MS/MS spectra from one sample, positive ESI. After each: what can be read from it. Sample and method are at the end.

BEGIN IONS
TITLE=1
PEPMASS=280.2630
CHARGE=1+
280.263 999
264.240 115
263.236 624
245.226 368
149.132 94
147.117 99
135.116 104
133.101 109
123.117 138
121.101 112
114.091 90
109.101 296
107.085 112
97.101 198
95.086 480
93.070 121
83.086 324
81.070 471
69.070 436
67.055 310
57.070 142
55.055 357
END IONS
Composition C18H34NO+; not identified further. Class: Fatty Acyls. Possibly formed in the source. Estimated probability 1.00. Retention time: 6.5 min. Collision energy 40.
Peak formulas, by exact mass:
- m/z 55.055 C4H7+
- m/z 57.070 C4H9+
- m/z 67.055 C5H7+
- m/z 69.070 C5H9+
- m/z 81.070 C6H9+ (C12H25NO lost)
- m/z 83.086 C6H11+ (C12H23NO lost)
- m/z 93.070 C7H9+ (C11H25NO lost)
- m/z 95.086 C7H11+ (C11H23NO lost)
- m/z 97.101 C7H13+ (C11H21NO lost)
- m/z 107.085 C8H11+ (C10H23NO lost)
- m/z 109.101 C8H13+ (C10H21NO lost)
- m/z 114.091 C6H12NO+ (C12H22 lost)
- m/z 121.101 C9H13+ (C9H21NO lost)
- m/z 123.117 C9H15+ (C9H19NO lost)
- m/z 133.101 C10H13+ (C8H21NO lost)
- m/z 135.116 C10H15+ (C8H19NO lost)
- m/z 147.117 C11H15+ (C7H19NO lost)
- m/z 149.132 C11H17+ (C7H17NO lost)
- m/z 280.263 precursor

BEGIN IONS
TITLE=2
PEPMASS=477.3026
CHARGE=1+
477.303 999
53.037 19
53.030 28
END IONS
Composition C22H46NaO9+; not identified further. Another ion of the same compound would help confirm this. Retention time: 5.8 min. Collision energy 40.

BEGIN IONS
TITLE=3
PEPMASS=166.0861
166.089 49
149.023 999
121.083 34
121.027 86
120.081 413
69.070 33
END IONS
Composition C9H12NO2+; not identified further. Much of the strong signal is not assigned to this ion. Retention time: 6.0 min. Collision energy 40.

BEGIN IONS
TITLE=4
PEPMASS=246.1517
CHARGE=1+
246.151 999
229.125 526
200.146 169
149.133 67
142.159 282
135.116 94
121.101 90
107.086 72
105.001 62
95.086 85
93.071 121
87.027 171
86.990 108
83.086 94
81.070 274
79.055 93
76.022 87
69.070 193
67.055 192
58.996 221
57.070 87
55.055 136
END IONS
Tentatively 2-octyl-1,3-thiazolidine-4-carboxylic acid, CCCCCCCCC1NC(C(=O)O)CS1 (C12H23NO2S, [M+H]+). Class: Carboxylic acids and derivatives. Estimated probability 0.68. Retention time: 6.1 min. Collision energy 40.
Chance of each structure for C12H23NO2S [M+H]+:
- 2-octyl-1,3-thiazolidine-4-carboxylic acid, CCCCCCCCC1NC(C(=O)O)CS1 (0.68)
- none of these (0.32)
Peak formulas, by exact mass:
- m/z 55.055 C4H7+ (C8H17NO2S lost)
- m/z 57.070 C4H9+ (C8H15NO2S lost)
- m/z 58.996 C2H3S+ (C10H21NO2 lost)
- m/z 67.055 C5H7+ (C7H17NO2S lost)
- m/z 69.070 C5H9+ (C7H15NO2S lost)
- m/z 76.022 C2H6NS+ (C10H18O2 lost)
- m/z 79.055 C6H7+ (C6H17NO2S lost)
- m/z 81.070 C6H9+ (C6H15NO2S lost)
- m/z 83.086 C6H11+ (C6H13NO2S lost)
- m/z 86.990 C3H3OS+ (C9H21NO lost)
- m/z 87.027 C4H7S+ (C8H17NO2 lost)
- m/z 93.071 C7H9+ (C5H15NO2S lost)
- m/z 95.086 C7H11+ (C5H13NO2S lost)
- m/z 105.001 C3H5O2S+ (C9H19N lost)
- m/z 107.086 C8H11+ (C4H13NO2S lost)
- m/z 121.101 C9H13+ (C3H11NO2S lost)
- m/z 135.116 C10H15+ (C2H9NO2S lost)
- m/z 142.159 C9H20N+ (C3H4O2S lost)
- m/z 149.133 C11H17+ (CH7NO2S lost)
- m/z 200.146 C11H22NS+ (CH2O2 lost)
- m/z 229.125 C12H21O2S+ (NH3 lost)
- m/z 246.151 precursor

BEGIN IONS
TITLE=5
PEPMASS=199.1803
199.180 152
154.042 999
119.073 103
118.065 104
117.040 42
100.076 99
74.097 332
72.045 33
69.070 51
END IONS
Likely formula C11H22N2O ([M+H]+, ion C11H23N2O+). Much of the strong signal is not assigned to this ion. Retention time: 6.0 min. Collision energy 40.

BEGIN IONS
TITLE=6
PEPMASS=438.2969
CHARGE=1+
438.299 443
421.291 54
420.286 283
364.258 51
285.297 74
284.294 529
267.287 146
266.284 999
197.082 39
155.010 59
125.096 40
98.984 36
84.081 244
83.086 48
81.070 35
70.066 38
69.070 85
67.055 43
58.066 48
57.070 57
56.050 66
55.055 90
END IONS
Composition C21H45NO6P+; not identified further. Retention time: 6.5 min. Collision energy 40.

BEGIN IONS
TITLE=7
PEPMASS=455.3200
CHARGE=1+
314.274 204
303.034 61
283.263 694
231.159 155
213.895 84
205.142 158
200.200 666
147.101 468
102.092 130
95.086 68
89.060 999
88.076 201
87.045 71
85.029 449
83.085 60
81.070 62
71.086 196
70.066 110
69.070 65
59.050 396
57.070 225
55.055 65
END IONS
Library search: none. No confident formula. By mass alone: 147.101 C7H15O3+, 102.092 C5H12NO+, 95.086 C7H11+, 89.060 C4H9O2+, 88.076 C4H10NO+, 87.045 C4H7O2+, 85.029 C4H5O2+, 83.085 C6H11+, 81.070 C6H9+, 71.086 C5H11+, 70.066 C4H8N+, 69.070 C5H9+, 59.050 C3H7O+, 57.070 C4H9+, 55.055 C4H7+. Retention time: 6.4 min. Collision energy 40.

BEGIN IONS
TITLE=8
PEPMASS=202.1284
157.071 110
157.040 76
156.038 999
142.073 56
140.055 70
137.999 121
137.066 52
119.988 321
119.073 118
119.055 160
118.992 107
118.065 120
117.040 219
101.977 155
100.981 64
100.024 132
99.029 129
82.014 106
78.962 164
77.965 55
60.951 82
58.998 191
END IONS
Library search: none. No confident formula. Losses from the precursor: C2H7N to 157.071. Retention time: 5.9 min. Collision energy 40.

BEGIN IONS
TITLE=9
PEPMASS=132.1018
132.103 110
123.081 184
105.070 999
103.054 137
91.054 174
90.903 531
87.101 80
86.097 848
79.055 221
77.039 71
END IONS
Likely formula C6H13NO2 ([M+H]+, ion C6H14NO2+). Much of the strong signal is not assigned to this ion. Retention time: 6.2 min. Collision energy 40.

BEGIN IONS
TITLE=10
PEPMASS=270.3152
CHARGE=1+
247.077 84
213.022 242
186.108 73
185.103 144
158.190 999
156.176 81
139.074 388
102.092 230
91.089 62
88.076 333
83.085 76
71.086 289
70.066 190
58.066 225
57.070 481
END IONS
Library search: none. No confident formula. By mass alone: 158.190 C10H24N+, 71.086 C5H11+, 58.066 C3H8N+, 57.070 C4H9+. Retention time: 6.1 min. Collision energy 40.

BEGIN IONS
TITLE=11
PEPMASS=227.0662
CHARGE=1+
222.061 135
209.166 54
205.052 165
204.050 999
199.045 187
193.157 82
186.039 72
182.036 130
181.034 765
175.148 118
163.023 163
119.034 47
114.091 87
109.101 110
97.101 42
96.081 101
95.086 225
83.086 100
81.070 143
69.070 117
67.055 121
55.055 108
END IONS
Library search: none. No confident formula. By mass alone: 96.081 C6H10N+, 81.070 C6H9+, 69.070 C5H9+, 67.055 C5H7+, 55.055 C4H7+. Retention time: 6.0 min. Collision energy 40.

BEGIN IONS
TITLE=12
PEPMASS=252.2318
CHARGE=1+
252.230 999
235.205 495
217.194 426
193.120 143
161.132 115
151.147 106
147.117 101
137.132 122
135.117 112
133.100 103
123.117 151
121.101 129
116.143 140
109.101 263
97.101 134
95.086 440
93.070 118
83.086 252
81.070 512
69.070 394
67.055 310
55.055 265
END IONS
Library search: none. Ranked ion formulas (unconfirmed): C16H30NO+ (75% of fragment height). Top candidate: [M+H]+ of C16H29NO. Under C16H30NO+: main product ions: 235.205 C16H27O+, 137.132 C10H17+, 135.117 C10H15+, 133.100 C10H13+, 123.117 C9H15+, 121.101 C9H13+, 116.143 C7H18N+, 109.101 C8H13+, 97.101 C7H13+, 95.086 C7H11+, 93.070 C7H9+, 83.086 C6H11+, 81.070 C6H9+, 69.070 C5H9+, 67.055 C5H7+, 55.055 C4H7+. Losses from the precursor: NH3 to 235.205, H2O + NH3 to 217.194. Retention time: 6.3 min. Collision energy 40.

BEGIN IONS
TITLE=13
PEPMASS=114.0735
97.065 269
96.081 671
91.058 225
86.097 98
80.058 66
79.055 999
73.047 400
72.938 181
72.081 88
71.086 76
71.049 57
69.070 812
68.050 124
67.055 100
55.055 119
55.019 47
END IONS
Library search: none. No confident formula. The spectrum may be mixed. Retention time: 5.8 min. Collision energy 40.

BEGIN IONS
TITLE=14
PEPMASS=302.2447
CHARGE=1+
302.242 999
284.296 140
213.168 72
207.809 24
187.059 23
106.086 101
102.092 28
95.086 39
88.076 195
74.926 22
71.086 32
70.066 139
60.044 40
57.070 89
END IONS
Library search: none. No confident formula. By mass alone: 106.086 C4H12NO2+, 102.092 C5H12NO+, 95.086 C7H11+, 88.076 C4H10NO+, 71.086 C5H11+, 70.066 C4H8N+, 60.044 C2H6NO+, 57.070 C4H9+. Retention time: 6.5 min. Collision energy 40.

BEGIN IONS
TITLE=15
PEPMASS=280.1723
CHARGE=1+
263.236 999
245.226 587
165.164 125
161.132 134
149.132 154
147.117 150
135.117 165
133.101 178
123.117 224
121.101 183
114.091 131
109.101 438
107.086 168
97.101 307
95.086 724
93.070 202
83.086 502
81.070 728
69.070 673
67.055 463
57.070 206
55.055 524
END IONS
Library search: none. No confident formula. By mass alone: 165.164 C12H21+, 161.132 C12H17+, 149.132 C11H17+, 147.117 C11H15+, 135.117 C10H15+, 133.101 C10H13+, 123.117 C9H15+, 121.101 C9H13+, 114.091 C6H12NO+, 109.101 C8H13+, 107.086 C8H11+, 97.101 C7H13+, 95.086 C7H11+, 93.070 C7H9+, 83.086 C6H11+, 81.070 C6H9+, 69.070 C5H9+, 67.055 C5H7+, 57.070 C4H9+, 55.055 C4H7+. The spectrum may be mixed. Retention time: 6.5 min. Collision energy 40.

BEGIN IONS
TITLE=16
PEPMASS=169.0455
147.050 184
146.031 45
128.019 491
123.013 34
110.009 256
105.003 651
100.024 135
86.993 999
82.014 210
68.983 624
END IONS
Probably not a sample metabolite as such: magnesium adduct ion, MgC5H9N2O3+. Estimated probability 0.87. Retention time: 5.9 min. Collision energy 40.

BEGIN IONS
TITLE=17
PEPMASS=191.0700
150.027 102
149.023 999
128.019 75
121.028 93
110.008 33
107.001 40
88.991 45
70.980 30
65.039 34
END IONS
Ion formula probably C11H11O3+. Estimated probability 0.81. Retention time: 6.0 min. Collision energy 40.
Peak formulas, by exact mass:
- m/z 121.028 C7H5O2+ (C4H6O lost)
- m/z 149.023 C8H5O3+ (C3H6 lost)

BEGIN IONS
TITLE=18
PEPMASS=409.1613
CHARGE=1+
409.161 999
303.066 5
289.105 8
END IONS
Ion formula probably C22H26NaO6+. Estimated probability 0.72. Retention time: 6.0 min. Collision energy 40.
Peak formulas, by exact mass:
- m/z 289.105 C14H18NaO5+ (C8H8O lost)
- m/z 409.161 precursor

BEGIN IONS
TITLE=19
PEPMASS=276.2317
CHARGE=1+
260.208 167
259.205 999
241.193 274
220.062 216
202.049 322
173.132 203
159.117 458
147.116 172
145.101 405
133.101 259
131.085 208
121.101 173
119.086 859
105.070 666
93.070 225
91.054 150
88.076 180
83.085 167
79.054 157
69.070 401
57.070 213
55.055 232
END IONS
Ion formula probably C18H30NO+. Estimated probability 0.78. Retention time: 6.3 min. Collision energy 40.
Peak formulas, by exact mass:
- m/z 55.055 C4H7+
- m/z 57.070 C4H9+
- m/z 69.070 C5H9+
- m/z 79.054 C6H7+ (C12H23NO lost)
- m/z 83.085 C6H11+ (C12H19NO lost)
- m/z 88.076 C4H10NO+ (C14H20 lost)
- m/z 91.054 C7H7+ (C11H23NO lost)
- m/z 93.070 C7H9+ (C11H21NO lost)
- m/z 105.070 C8H9+ (C10H21NO lost)
- m/z 119.086 C9H11+ (C9H19NO lost)
- m/z 121.101 C9H13+ (C9H17NO lost)
- m/z 131.085 C10H11+ (C8H19NO lost)
- m/z 133.101 C10H13+ (C8H17NO lost)
- m/z 145.101 C11H13+ (C7H17NO lost)
- m/z 147.116 C11H15+ (C7H15NO lost)
- m/z 159.117 C12H15+ (C6H15NO lost)
- m/z 173.132 C13H17+ (C5H13NO lost)
- m/z 259.205 C18H27O+ (NH3 lost)

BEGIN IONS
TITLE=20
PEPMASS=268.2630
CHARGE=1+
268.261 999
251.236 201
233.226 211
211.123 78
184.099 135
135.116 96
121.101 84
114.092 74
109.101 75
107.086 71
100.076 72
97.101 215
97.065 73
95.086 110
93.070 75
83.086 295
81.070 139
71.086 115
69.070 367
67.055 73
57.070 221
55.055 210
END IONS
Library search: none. Ranked ion formulas (unconfirmed): C17H34NO+ (75% of fragment height). Under C17H34NO+: fragments: 251.236 C17H31O+, 135.116 C10H15+, 121.101 C9H13+, 114.092 C6H12NO+, 109.101 C8H13+, 107.086 C8H11+, 100.076 C5H10NO+, 97.101 C7H13+, 97.065 C6H9O+, 95.086 C7H11+, 93.070 C7H9+, 83.086 C6H11+, 81.070 C6H9+, 71.086 C5H11+, 69.070 C5H9+, 67.055 C5H7+, 57.070 C4H9+, 55.055 C4H7+. Losses from the precursor: NH3 to 251.236, H2O + NH3 to 233.226. Retention time: 6.5 min. Collision energy 40.

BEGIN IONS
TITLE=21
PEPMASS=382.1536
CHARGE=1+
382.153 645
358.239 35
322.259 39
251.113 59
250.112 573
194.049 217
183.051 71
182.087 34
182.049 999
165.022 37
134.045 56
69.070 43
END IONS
[M+H]+ of C16H23N5O4S, probably CSc1nc(NCC=C(C)C)c2ncn(C3OC(CO)C(O)C3O)c2n1. Class: Purine nucleosides. Estimated probability 0.77. Retention time: 6.0 min. Collision energy 40.
Chance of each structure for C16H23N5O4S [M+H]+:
- CSc1nc(NCC=C(C)C)c2ncn(C3OC(CO)C(O)C3O)c2n1 (0.77)
- none of these (0.23)
Peak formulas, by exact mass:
- m/z 69.070 C5H9+ (*CC=C(C)C)
- m/z 382.153 precursor

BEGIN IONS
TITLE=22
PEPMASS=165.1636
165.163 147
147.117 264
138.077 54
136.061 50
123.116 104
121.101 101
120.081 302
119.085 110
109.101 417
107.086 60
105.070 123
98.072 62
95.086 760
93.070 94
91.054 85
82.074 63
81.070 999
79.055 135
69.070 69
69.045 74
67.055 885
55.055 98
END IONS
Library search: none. Ranked ion formulas (unconfirmed): C12H21+ (61% of fragment height). Under C12H21+: fragments: 123.116 C9H15+, 121.101 C9H13+, 109.101 C8H13+, 107.086 C8H11+, 95.086 C7H11+, 93.070 C7H9+, 81.070 C6H9+, 79.055 C6H7+, 69.070 C5H9+, 67.055 C5H7+, 55.055 C4H7+. Losses from the precursor: C3H6 to 123.116, C4H8 to 109.101. Retention time: 6.5 min. Collision energy 40.

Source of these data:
Organism: Homo sapiens
Mass spectrometer: Thermo Q Exactive HF-X Orbitrap
Study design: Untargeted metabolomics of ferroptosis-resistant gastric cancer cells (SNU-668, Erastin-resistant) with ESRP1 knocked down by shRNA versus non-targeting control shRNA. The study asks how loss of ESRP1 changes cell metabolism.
Sample: genotype: ESRP1 knockdown (shRNA); strain: SNU-668 Erastin-resistant; material: gastric cancer cells; method: positive ion mode; sample source: siESRP1_2
Project: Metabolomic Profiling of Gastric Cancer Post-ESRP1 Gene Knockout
